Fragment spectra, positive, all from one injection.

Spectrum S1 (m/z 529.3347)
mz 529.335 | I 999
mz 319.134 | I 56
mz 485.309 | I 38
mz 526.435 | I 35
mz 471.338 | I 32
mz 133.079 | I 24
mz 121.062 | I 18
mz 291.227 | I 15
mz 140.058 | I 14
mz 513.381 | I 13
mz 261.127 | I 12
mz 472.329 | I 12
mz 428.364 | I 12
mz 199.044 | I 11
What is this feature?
Ion formula C26H50NaO9+; adduct and structure open. A better scan would help confirm this. Retention 7.0 min.

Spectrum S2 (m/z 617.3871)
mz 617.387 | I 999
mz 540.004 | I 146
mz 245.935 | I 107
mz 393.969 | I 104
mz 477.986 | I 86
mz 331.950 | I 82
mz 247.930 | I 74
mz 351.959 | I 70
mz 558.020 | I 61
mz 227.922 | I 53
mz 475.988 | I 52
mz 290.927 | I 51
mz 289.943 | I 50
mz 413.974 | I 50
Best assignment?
Tentative composition C30H58NaO11+. A better scan would help confirm this. Retention 6.9 min.

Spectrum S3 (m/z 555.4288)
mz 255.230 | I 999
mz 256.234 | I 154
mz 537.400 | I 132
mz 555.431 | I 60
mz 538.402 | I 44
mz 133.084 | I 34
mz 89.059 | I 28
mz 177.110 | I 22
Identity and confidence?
Candidate ion formulas, none certain: C33H55N4O3+ 0.10. Retention 6.9 min.

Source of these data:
Source: Homo sapiens
Instrument: maXis impact HD
Extract: 90% ethanol-water
Method: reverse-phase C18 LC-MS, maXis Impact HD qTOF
Material: stool (fecal swab)
Study: American Gut Phase 1 - Metabolomics
Repository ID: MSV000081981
